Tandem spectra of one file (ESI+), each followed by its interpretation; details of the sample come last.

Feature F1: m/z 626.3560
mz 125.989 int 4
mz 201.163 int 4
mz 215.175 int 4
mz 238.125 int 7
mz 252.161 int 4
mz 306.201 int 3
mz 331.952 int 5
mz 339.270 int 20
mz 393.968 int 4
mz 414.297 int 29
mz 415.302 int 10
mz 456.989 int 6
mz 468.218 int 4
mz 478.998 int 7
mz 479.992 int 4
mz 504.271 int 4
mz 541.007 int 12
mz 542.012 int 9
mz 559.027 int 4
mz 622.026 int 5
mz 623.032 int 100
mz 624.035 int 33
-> Ion formula C32H52NO11+; adduct and structure open. Much of the strong signal is not assigned to this ion. It comes off at 264 s.

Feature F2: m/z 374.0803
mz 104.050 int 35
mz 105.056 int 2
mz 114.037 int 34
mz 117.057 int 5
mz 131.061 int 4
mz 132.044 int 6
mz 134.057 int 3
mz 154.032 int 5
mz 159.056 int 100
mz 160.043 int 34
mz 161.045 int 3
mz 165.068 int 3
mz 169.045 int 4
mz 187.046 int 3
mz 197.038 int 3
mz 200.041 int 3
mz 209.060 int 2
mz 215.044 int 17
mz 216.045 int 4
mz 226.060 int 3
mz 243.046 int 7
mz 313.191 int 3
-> Candidate ion formulas, none certain: C17H16N3O5S+, score 0.39. It comes off at 270 s.

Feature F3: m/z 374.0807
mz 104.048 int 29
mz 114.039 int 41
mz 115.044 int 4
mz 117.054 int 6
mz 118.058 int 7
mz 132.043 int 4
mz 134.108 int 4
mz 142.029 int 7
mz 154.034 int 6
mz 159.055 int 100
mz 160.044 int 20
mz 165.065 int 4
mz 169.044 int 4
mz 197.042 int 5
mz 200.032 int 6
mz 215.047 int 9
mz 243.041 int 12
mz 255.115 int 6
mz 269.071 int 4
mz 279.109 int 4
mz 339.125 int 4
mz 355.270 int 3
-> Candidate ion formulas, none certain: C17H16N3O5S+, score 0.53. If right, neutral C17H15N3O5S, [M+H]+. Under C17H16N3O5S+: peaks explained: 255.115 C15H15N2O2+, 200.032 C6H6N3O5+, 197.042 C13H9S+, 169.044 C7H9N2OS+, 160.044 C6H10NO2S+, 159.055 C9H7N2O+, 154.034 C7H8NOS+, 132.043 C8H6NO+, 114.039 C5H8NS+. It comes off at 272 s.

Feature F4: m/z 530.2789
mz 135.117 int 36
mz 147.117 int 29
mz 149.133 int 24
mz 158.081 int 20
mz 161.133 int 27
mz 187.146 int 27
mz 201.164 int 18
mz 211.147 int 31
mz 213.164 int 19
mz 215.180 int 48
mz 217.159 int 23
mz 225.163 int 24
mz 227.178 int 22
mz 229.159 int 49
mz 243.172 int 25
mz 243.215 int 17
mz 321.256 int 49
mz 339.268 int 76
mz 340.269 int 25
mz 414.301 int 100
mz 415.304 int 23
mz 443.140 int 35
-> [M+H]+ of C26H43NO8S; best candidate, uncertain: glycodeoxycholic acid 3-sulfate, CC(CCC(=O)NCC(=O)O)C1CCC2C3CCC4CC(OS(=O)(=O)O)CCC4(C)C3CC(O)C12C. It comes off at 275 s.
Candidates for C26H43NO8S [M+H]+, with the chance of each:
glycodeoxycholic acid 3-sulfate, CC(CCC(=O)NCC(=O)O)C1CCC2C3CCC4CC(OS(=O)(=O)O)CCC4(C)C3CC(O)C12C, p=0.54
CC(CCC(=O)NCC(=O)O)C1CCC2C3C(O)CC4CC(OS(=O)(=O)O)CCC4(C)C3CCC12C, p=0.09
glycochenodeoxycholic acid 7-sulfate, CC(CCC(=O)NCC(=O)O)C1CCC2C3C(OS(=O)(=O)O)CC4CC(O)CCC4(C)C3CCC12C, p=0.05
other, p=0.32
Assigned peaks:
135.117 = C10H15+
147.117 = C11H15+
149.133 = C11H17+
158.081 = C7H12NO3+
161.133 = C12H17+
201.164 = C15H21+
211.147 = C16H19+
213.164 = C16H21+
215.180 = C16H23+
217.159 = C15H21O+
225.163 = C17H21+
227.178 = C17H23+
229.159 = C16H21O+
243.172 = C17H23O+
243.215 = C15H31S+
321.256 = C24H33+
339.268 = C24H35O+ (C2H9NO7S lost)
414.301 = C23H44NO3S+ (C3O5 lost)

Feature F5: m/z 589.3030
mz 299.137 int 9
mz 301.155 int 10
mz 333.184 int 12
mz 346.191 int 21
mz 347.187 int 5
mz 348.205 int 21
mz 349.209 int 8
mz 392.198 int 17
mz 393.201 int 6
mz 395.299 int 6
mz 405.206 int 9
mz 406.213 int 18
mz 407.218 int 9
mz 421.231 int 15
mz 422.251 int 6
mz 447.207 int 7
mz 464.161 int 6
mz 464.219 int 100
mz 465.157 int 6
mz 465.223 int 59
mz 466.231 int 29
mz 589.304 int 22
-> C33H41N4O6+; most likely C33H40N4O6 as [M+H]+. No structure assigned. Likely class: Tetrapyrroles and derivatives. It comes off at 278 s.
Candidates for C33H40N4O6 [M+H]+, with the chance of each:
CC=C1C(=CC2=NC(=Cc3[nH]c(CC4NC(=O)C(CC)=C4C)c(C)c3CCC(=O)O)C(CCC(=O)O)=C2C)NC(=O)C1C (in silico), p=0.13
other, p=0.87
Assigned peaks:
346.191 = C22H24N3O+
466.231 = C26H32N3O5+ (C7H9NO lost)
589.304 = C33H41N4O6+ precursor

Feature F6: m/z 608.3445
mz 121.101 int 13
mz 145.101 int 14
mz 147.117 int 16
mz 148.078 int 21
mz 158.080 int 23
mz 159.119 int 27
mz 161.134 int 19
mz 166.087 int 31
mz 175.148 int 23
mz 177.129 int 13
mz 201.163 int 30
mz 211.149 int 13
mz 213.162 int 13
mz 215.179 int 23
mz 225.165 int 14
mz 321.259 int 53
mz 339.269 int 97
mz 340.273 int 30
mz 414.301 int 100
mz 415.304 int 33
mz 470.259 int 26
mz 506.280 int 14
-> Tentatively Glycochenodeoxycholic acid 3-glucuronide, CC(CCC(=O)NCC(=O)O)C1CCC2C3C(O)CC4CC(OC5OC(C(=O)O)C(O)C(O)C5O)CCC4(C)C3CCC12C or a related isomer (C32H51NO11, [M+H-H2O]+). Likely class: Steroids and steroid derivatives. It comes off at 284 s.
Candidates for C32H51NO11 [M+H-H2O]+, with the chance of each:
Glycochenodeoxycholic acid 3-glucuronide, CC(CCC(=O)NCC(=O)O)C1CCC2C3C(O)CC4CC(OC5OC(C(=O)O)C(O)C(O)C5O)CCC4(C)C3CCC12C, p=0.36
other, p=0.64
Assigned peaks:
121.101 = C9H13+
145.101 = C11H13+
147.117 = C11H15+
158.080 = C7H12NO3+
159.119 = C12H15+
161.134 = C12H17+
166.087 = C9H12NO2+
175.148 = C13H19+
177.129 = C12H17O+
201.163 = C15H21+
211.149 = C16H19+
213.162 = C16H21+
215.179 = C16H23+
225.165 = C17H21+
321.259 = C24H33+
339.269 = C24H35O+
414.301 = C26H40NO3+ (C6H10O7 lost)
506.280 = C27H40NO8+ (C5H10O2 lost)

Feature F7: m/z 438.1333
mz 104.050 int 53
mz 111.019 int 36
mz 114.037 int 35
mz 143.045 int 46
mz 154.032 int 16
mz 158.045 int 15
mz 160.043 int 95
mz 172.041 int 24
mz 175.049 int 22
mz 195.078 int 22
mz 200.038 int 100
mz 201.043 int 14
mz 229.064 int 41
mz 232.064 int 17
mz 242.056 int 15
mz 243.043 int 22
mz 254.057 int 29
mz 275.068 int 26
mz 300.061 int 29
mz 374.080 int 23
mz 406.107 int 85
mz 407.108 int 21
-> C19H24N3O7S+; most likely C19H23N3O7S as [M+H]+. No structure assigned. It comes off at 286 s.
Assigned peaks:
104.050 = C7H6N+
111.019 = C4H3N2O2+
114.037 = C5H8NS+
143.045 = C5H7N2O3+
154.032 = C7H8NOS+
158.045 = C6H8NO4+
160.043 = C6H10NO2S+
175.049 = C9H7N2O2+
195.078 = C9H11N2O3+
200.038 = C8H10NO3S+
232.064 = C9H14NO4S+
242.056 = C12H8N3O3+ (C7H16O4S lost)
300.061 = C14H10N3O5+ (C5H14O2S lost)
374.080 = C17H16N3O5S+ (C2H8O2 lost)
406.107 = C18H20N3O6S+ (CH4O lost)

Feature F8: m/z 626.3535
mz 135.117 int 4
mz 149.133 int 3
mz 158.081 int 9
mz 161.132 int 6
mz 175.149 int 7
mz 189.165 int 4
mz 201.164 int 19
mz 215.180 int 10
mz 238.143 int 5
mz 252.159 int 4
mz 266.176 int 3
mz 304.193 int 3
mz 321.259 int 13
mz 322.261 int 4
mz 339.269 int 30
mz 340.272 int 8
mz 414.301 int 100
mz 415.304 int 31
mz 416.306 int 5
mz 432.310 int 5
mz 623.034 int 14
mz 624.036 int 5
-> Tentatively Glycochenodeoxycholic acid 3-glucuronide, CC(CCC(=O)NCC(=O)O)C1CCC2C3C(O)CC4CC(OC5OC(C(=O)O)C(O)C(O)C5O)CCC4(C)C3CCC12C or a related isomer (C32H51NO11, [M+H]+). Likely class: Steroids and steroid derivatives. It comes off at 288 s.
Candidates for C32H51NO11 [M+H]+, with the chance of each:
Glycochenodeoxycholic acid 3-glucuronide, CC(CCC(=O)NCC(=O)O)C1CCC2C3C(O)CC4CC(OC5OC(C(=O)O)C(O)C(O)C5O)CCC4(C)C3CCC12C, p=0.47
CC(CCC(=O)NCC(=O)O)C1CCC2C3CCC4CC(OC5OC(C(=O)O)C(O)C(O)C5O)CCC4(C)C3CC(O)C12C (in silico), p=0.05
other, p=0.48
Assigned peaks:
158.081 = C7H12NO3+
161.132 = C12H17+
175.149 = C13H19+
189.165 = C14H21+
201.164 = C15H21+
215.180 = C16H23+
238.143 = C13H20NO3+
252.159 = C14H22NO3+
321.259 = C24H33+
339.269 = C24H35O+
414.301 = C26H40NO3+
432.310 = C26H42NO4+ (C6H10O7 lost)

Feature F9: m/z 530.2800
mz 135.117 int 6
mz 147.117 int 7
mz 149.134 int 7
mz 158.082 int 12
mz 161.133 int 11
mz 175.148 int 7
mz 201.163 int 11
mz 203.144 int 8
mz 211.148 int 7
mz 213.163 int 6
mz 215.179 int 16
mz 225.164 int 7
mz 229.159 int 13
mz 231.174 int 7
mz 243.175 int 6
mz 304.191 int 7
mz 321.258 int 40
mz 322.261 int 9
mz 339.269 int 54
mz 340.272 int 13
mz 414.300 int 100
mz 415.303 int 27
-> [M+H]+ of C26H43NO8S; best candidate, uncertain: glycodeoxycholic acid 3-sulfate, CC(CCC(=O)NCC(=O)O)C1CCC2C3CCC4CC(OS(=O)(=O)O)CCC4(C)C3CC(O)C12C. Likely class: Steroids and steroid derivatives. It comes off at 288 s.
Candidates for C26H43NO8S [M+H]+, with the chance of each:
glycodeoxycholic acid 3-sulfate, CC(CCC(=O)NCC(=O)O)C1CCC2C3CCC4CC(OS(=O)(=O)O)CCC4(C)C3CC(O)C12C, p=0.56
CC(CCC(=O)NCC(=O)O)C1CCC2C3C(O)CC4CC(OS(=O)(=O)O)CCC4(C)C3CCC12C, p=0.09
glycochenodeoxycholic acid 7-sulfate, CC(CCC(=O)NCC(=O)O)C1CCC2C3C(OS(=O)(=O)O)CC4CC(O)CCC4(C)C3CCC12C, p=0.05
other, p=0.30
Assigned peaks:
135.117 = C10H15+
147.117 = C11H15+
149.134 = C11H17+
158.082 = C7H12NO3+
161.133 = C12H17+
175.148 = C13H19+
201.163 = C15H21+
203.144 = C14H19O+
211.148 = C16H19+
213.163 = C16H21+
215.179 = C16H23+
225.164 = C17H21+
229.159 = C16H21O+
231.174 = C16H23O+
243.175 = C17H23O+
414.300 = C23H44NO3S+ (C3O5 lost)

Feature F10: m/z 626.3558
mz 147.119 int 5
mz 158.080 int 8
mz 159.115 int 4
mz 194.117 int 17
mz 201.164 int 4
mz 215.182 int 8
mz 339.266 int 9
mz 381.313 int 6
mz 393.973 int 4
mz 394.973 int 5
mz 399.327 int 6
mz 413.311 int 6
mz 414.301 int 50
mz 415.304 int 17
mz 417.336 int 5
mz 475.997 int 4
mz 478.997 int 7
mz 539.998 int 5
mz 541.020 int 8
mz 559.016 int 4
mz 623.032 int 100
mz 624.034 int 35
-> Ion formula probably C32H52NO11+. Much of the strong signal is not assigned to this ion. It comes off at 294 s.

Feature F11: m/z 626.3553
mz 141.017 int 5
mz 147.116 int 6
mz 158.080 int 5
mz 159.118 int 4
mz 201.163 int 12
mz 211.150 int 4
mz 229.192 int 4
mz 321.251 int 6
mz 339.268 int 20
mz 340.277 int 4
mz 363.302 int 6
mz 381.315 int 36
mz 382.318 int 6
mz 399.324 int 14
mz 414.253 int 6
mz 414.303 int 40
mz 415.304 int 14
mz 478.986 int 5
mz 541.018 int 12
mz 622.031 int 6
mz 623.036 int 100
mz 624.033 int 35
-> Ion formula C32H52NO11+; adduct and structure open. This scan alone may not settle the call. Much of the strong signal is not assigned to this ion. It comes off at 297 s.

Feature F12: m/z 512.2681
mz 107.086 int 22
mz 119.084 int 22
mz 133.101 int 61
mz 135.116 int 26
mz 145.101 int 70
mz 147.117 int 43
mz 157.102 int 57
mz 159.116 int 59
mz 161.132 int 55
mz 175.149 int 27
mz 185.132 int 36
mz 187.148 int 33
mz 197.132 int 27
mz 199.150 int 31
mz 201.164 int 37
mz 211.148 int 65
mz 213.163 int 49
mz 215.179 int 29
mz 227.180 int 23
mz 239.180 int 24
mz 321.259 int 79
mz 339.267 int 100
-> Ion formula probably C26H42NO7S+. Likely class: Steroids and steroid derivatives. It comes off at 299 s.
Assigned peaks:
107.086 = C8H11+
119.084 = C9H11+
133.101 = C10H13+
135.116 = C10H15+
145.101 = C11H13+
147.117 = C11H15+
157.102 = C12H13+
159.116 = C12H15+
161.132 = C12H17+
175.149 = C13H19+
185.132 = C14H17+
187.148 = C14H19+
197.132 = C15H17+
201.164 = C15H21+
211.148 = C16H19+
213.163 = C16H21+
215.179 = C16H23+
227.180 = C17H23+
239.180 = C18H23+
339.267 = C24H35O+ (C2H7NO6S lost)

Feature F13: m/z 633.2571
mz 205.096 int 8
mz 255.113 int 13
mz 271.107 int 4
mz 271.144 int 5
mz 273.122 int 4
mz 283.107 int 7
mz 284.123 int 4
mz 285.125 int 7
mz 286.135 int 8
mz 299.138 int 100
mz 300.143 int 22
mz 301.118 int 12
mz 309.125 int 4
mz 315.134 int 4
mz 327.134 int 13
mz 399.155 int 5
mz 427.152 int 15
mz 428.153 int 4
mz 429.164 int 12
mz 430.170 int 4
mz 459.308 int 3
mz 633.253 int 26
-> Ion formula probably C33H37N4O9+. It comes off at 305 s.
Assigned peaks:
255.113 = C15H15N2O2+
271.144 = C16H19N2O2+
286.135 = C19H16N3+
633.253 = C33H37N4O9+ precursor

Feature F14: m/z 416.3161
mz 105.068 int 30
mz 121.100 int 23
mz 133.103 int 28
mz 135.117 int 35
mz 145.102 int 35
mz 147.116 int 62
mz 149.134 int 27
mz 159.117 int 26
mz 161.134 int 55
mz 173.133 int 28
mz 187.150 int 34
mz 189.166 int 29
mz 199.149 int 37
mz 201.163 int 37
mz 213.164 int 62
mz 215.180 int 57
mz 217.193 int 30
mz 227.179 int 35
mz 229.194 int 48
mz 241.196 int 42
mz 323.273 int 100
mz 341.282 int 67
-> [M+H-H2O]+ of C26H43NO4; probably Glycolithocholic acid, CC(CCC(=O)NCC(=O)O)C1CCC2C3CCC4CC(O)CCC4(C)C3CCC12C or a near isomer. It comes off at 312 s.
Candidates, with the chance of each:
Glycolithocholic acid, CC(CCC(=O)NCC(=O)O)C1CCC2C3CCC4CC(O)CCC4(C)C3CCC12C as [M+H-H2O]+, p=0.31
CC(CCC(=O)NCC(=O)O)C1CCC2C3CCC4CC=CCC4(C)C3CCC12C as [M+H]+ (in silico), p=0.03
other, p=0.66
Assigned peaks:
121.100 = C9H13+
133.103 = C10H13+
135.117 = C10H15+
145.102 = C11H13+
147.116 = C11H15+
149.134 = C11H17+
159.117 = C12H15+
161.134 = C12H17+
173.133 = C13H17+
187.150 = C14H19+
189.166 = C14H21+
199.149 = C15H19+
201.163 = C15H21+
213.164 = C16H21+
215.180 = C16H23+
217.193 = C16H25+ (C10H17NO3 lost)
227.179 = C17H23+ (C9H19NO3 lost)
229.194 = C17H25+ (C9H17NO3 lost)
241.196 = C18H25+ (C8H17NO3 lost)
323.273 = C24H35+ (C2H7NO3 lost)
341.282 = C24H37O+ (C2H5NO2 lost)

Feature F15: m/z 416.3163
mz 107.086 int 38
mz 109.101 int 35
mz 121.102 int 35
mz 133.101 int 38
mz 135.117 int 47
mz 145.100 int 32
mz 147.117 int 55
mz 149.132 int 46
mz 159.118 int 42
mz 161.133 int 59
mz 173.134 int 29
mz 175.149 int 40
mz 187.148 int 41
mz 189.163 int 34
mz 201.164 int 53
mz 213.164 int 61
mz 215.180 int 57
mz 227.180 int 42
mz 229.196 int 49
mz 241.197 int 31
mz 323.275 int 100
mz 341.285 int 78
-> [M+H-H2O]+ of C26H43NO4; probably Glycolithocholic acid, CC(CCC(=O)NCC(=O)O)C1CCC2C3CCC4CC(O)CCC4(C)C3CCC12C or a near isomer. Likely class: Steroids and steroid derivatives. It comes off at 313 s.
Candidates, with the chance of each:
Glycolithocholic acid, CC(CCC(=O)NCC(=O)O)C1CCC2C3CCC4CC(O)CCC4(C)C3CCC12C as [M+H-H2O]+, p=0.31
CC(CCC(=O)NCC(=O)O)C1CCC2C3CCC4CC=CCC4(C)C3CCC12C as [M+H]+ (in silico), p=0.03
other, p=0.66
Assigned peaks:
107.086 = C8H11+
109.101 = C8H13+
121.102 = C9H13+
133.101 = C10H13+
135.117 = C10H15+
145.100 = C11H13+
147.117 = C11H15+
149.132 = C11H17+
159.118 = C12H15+
161.133 = C12H17+
173.134 = C13H17+
175.149 = C13H19+
187.148 = C14H19+
189.163 = C14H21+
201.164 = C15H21+
213.164 = C16H21+
215.180 = C16H23+
227.180 = C17H23+ (C9H19NO3 lost)
229.196 = C17H25+ (C9H17NO3 lost)
241.197 = C18H25+ (C8H17NO3 lost)
323.275 = C24H35+ (C2H7NO3 lost)
341.285 = C24H37O+ (C2H5NO2 lost)

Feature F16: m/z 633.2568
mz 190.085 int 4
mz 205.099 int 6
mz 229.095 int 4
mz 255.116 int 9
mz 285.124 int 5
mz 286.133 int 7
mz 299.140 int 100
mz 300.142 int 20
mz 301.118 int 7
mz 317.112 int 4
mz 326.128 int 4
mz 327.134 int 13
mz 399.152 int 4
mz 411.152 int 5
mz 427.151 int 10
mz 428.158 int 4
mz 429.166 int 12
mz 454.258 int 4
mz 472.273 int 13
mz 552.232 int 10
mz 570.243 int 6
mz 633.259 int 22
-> Ion formula probably C33H37N4O9+. It comes off at 315 s.
Assigned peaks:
205.099 = C11H13N2O2+
285.124 = C16H17N2O3+
286.133 = C19H16N3+
299.140 = C17H19N2O3+
326.128 = C21H16N3O+
552.232 = C29H34N3O8+ (C4H3NO lost)
633.259 = C33H37N4O9+ precursor

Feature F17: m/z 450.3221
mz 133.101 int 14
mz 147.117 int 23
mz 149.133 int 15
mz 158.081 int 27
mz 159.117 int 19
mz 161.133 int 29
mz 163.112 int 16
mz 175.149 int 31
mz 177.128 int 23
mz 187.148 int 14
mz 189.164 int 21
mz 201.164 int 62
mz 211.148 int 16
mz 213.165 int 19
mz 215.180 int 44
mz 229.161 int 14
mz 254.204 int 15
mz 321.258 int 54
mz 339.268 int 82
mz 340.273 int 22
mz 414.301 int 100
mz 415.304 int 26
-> Likely Glycoursodeoxycholic acid, CC(CCC(=O)NCC(=O)O)C1CCC2C3C(O)CC4CC(O)CCC4(C)C3CCC12C (C26H43NO5, [M+H]+). It comes off at 318 s.
Candidates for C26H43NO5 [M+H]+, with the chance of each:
Glycoursodeoxycholic acid, CC(CCC(=O)NCC(=O)O)C1CCC2C3C(O)CC4CC(O)CCC4(C)C3CCC12C, p=0.84
glycodeoxycholic acid, CC(CCC(=O)NCC(=O)O)C1CCC2C3CCC4CC(O)CCC4(C)C3CC(O)C12C, p=0.03
other, p=0.13
Assigned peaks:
133.101 = C10H13+
147.117 = C11H15+
149.133 = C11H17+
158.081 = C7H12NO3+ (*C(C)CCC(=O)NCC(=O)O)
159.117 = C12H15+
161.133 = C12H17+
163.112 = C11H15O+
175.149 = C13H19+
177.128 = C12H17O+
187.148 = C14H19+
189.164 = C14H21+
201.164 = C15H21+
211.148 = C16H19+
213.165 = C16H21+
215.180 = C16H23+
229.161 = C16H21O+
321.258 = C24H33+ (C2H11NO5 lost)
339.268 = C24H35O+ (C2H9NO4 lost)
414.301 = C26H40NO3+ (2 H2O lost)

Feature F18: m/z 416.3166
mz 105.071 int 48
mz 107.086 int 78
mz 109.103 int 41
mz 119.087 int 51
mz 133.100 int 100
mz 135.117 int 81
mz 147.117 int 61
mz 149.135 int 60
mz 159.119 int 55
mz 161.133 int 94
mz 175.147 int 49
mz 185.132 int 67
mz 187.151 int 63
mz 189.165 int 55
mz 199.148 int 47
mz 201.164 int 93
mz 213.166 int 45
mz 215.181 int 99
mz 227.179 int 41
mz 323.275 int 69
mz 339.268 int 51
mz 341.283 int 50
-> Ion formula probably C26H42NO3+. Likely class: Steroids and steroid derivatives. It comes off at 319 s.
Assigned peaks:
105.071 = C8H9+
107.086 = C8H11+
109.103 = C8H13+
119.087 = C9H11+
133.100 = C10H13+
135.117 = C10H15+
147.117 = C11H15+
161.133 = C12H17+
175.147 = C13H19+
185.132 = C14H17+
187.151 = C14H19+
189.165 = C14H21+
199.148 = C15H19+
201.164 = C15H21+
213.166 = C16H21+
215.181 = C16H23+
227.179 = C17H23+ (C9H19NO3 lost)
323.275 = C24H35+ (C2H7NO3 lost)
339.268 = C24H35O+ (C2H7NO2 lost)
341.283 = C24H37O+ (C2H5NO2 lost)

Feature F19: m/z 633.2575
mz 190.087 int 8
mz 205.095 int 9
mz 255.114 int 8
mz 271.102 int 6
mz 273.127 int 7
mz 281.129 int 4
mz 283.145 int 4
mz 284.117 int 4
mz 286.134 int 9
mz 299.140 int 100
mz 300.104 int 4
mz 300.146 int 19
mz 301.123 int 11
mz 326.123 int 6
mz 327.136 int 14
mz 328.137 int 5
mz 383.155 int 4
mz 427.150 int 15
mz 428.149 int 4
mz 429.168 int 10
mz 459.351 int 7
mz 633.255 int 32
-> Ion formula probably C33H37N4O9+. It comes off at 322 s.
Assigned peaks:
190.087 = C11H12NO2+
255.114 = C15H15N2O2+
286.134 = C19H16N3+
633.255 = C33H37N4O9+ precursor

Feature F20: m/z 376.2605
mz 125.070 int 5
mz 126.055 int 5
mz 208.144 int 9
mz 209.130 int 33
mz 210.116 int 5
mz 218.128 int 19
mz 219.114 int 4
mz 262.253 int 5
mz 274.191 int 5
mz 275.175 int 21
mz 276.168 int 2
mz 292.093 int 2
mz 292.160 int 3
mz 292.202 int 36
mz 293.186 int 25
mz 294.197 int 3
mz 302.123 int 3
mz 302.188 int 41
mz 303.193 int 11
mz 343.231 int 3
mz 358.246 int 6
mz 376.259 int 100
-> [M+H]+ of C21H33N3O3; best candidate, uncertain: CC(C)(C)C(=O)Nc1cc(NC(=O)C(C)(C)C)cc(NC(=O)C(C)(C)C)c1. Likely class: Benzene and substituted derivatives. It comes off at 329 s.
Candidates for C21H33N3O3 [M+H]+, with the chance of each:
CC(C)(C)C(=O)Nc1cc(NC(=O)C(C)(C)C)cc(NC(=O)C(C)(C)C)c1, p=0.70
other, p=0.30
Assigned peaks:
125.070 = C6H9N2O+
126.055 = C6H8NO2+
208.144 = C11H18N3O+ (C10H16O2 lost)
209.130 = C11H17N2O2+ (C10H17NO lost)
218.128 = C12H16N3O+ (C9H18O2 lost)
219.114 = C12H15N2O2+ (C9H19NO lost)
262.253 = C18H32N+ (C3H2N2O3 lost)
274.191 = C16H24N3O+ (C5H10O2 lost)
275.175 = C16H23N2O2+ (C5H11NO lost)
276.168 = C15H22N3O2+ (C6H12O lost)
292.202 = C16H26N3O2+ (C5H8O lost)
293.186 = C16H25N2O3+ (C5H9N lost)
294.197 = C19H24N3+ (C2H10O3 lost)
302.188 = C17H24N3O2+ (C4H10O lost)
358.246 = C21H32N3O2+ (H2O lost)
376.259 = C21H34N3O3+ precursor

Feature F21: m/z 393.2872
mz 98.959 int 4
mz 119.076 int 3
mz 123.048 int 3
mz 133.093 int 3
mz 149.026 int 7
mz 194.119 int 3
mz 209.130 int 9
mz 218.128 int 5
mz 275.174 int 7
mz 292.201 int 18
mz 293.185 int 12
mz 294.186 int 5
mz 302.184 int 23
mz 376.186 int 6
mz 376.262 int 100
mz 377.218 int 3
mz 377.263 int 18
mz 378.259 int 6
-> [M+NH4]+ of C21H33N3O3; best candidate, uncertain: CC(C)(C)C(=O)Nc1cc(NC(=O)C(C)(C)C)cc(NC(=O)C(C)(C)C)c1. Likely class: Benzene and substituted derivatives. It comes off at 330 s.
Candidates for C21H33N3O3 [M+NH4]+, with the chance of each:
CC(C)(C)C(=O)Nc1cc(NC(=O)C(C)(C)C)cc(NC(=O)C(C)(C)C)c1, p=0.66
N-[3,5-bis(2-methylbutanoylamino)phenyl]-2-methylbutanamide, CCC(C)C(=O)Nc1cc(NC(=O)C(C)CC)cc(NC(=O)C(C)CC)c1, p=0.05
other, p=0.29
Assigned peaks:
218.128 = C12H16N3O+ (C9H21NO2 lost)
275.174 = C16H23N2O2+ (C5H14N2O lost)
292.201 = C16H26N3O2+ (C5H11NO lost)
293.185 = C16H25N2O3+ (C5H12N2 lost)
376.262 = C21H34N3O3+ (NH3 lost)

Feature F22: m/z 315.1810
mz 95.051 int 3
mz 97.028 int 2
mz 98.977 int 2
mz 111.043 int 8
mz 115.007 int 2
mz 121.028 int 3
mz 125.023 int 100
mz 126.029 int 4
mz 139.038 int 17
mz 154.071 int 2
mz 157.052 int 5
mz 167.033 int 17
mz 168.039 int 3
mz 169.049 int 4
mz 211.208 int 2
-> Ion formula probably C16H27O6+. It comes off at 352 s.
Assigned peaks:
111.043 = C6H7O2+
125.023 = C6H5O3+ (C10H22O3 lost)
139.038 = C7H7O3+ (C9H20O3 lost)
167.033 = C8H7O4+ (C8H20O2 lost)

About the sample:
Organism: Homo sapiens
Mass spectrometer: maXis
Material: plasma
Dataset: S aureus infection biomarkers
